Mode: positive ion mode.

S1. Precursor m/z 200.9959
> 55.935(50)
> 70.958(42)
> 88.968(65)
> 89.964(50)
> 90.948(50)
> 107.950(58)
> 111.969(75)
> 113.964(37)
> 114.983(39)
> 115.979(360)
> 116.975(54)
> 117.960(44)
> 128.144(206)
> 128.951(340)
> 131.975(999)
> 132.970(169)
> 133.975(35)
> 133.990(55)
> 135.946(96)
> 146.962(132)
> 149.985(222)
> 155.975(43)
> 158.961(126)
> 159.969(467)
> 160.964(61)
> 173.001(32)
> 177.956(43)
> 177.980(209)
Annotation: Likely inorganic or metal-containing ion. Estimated probability 0.80. Elutes at 525 s.

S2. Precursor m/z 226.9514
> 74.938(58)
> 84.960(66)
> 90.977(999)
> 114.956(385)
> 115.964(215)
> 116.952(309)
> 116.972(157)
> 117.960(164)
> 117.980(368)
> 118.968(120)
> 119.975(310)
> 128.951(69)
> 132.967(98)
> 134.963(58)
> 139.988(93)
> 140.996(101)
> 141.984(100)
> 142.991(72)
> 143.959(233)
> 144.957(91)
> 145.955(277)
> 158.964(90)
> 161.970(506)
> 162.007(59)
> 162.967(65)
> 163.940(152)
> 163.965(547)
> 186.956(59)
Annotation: Likely inorganic or metal-containing ion. Estimated probability 0.80. Elutes at 525 s.

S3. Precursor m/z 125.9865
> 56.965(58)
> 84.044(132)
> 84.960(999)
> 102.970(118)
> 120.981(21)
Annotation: Likely calcium adduct ion: CaC3H4NO2+. Estimated probability 0.65. Elutes at 524 s.

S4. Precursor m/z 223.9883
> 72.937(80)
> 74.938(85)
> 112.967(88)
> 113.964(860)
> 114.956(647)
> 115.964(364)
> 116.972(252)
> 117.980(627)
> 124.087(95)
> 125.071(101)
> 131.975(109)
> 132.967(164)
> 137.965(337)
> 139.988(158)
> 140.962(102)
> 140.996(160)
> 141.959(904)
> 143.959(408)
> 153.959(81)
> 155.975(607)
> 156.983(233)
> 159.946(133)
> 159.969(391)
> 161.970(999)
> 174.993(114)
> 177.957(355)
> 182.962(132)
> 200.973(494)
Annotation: Likely inorganic or metal-containing ion. Estimated probability 0.80. Elutes at 524 s.

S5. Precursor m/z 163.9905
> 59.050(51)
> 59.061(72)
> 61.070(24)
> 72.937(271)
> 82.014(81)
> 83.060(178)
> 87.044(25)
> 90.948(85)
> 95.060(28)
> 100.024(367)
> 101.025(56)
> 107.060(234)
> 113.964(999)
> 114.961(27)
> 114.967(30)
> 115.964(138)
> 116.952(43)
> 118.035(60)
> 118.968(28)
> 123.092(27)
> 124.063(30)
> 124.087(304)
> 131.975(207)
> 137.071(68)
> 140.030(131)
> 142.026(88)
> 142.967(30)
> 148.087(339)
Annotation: Likely iron adduct ion: FeC5H6N3+. Estimated probability 0.80. Elutes at 526 s.

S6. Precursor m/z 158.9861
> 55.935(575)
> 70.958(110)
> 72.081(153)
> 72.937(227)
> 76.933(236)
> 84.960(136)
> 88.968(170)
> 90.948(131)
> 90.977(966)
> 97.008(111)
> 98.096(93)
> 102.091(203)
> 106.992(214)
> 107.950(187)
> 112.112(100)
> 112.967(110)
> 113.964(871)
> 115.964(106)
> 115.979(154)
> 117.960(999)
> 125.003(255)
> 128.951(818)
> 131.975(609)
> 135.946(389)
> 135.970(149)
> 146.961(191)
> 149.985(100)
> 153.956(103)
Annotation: Likely inorganic or metal-containing ion. Estimated probability 0.80. Elutes at 524 s.

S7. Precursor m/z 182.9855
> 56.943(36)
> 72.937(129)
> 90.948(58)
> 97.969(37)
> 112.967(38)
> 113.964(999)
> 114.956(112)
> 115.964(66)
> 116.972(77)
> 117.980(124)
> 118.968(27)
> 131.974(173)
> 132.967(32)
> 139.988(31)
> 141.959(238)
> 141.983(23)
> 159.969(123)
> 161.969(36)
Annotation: Likely inorganic or metal-containing ion. Estimated probability 0.80. Elutes at 525 s.

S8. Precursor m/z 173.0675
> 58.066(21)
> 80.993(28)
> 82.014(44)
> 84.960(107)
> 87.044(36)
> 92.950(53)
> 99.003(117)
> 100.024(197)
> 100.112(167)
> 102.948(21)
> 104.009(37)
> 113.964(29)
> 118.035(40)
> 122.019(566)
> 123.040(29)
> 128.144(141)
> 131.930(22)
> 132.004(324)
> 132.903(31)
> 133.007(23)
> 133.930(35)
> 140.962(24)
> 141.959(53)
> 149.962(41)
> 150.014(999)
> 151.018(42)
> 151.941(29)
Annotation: Not annotated. Elutes at 524 s.

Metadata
MS platform: Q Exactive
Study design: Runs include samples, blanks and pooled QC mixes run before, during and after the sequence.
Run type: blank
Method: middle of sequence
Project: Laboratory UC Berkeley Metabolomics
Accession: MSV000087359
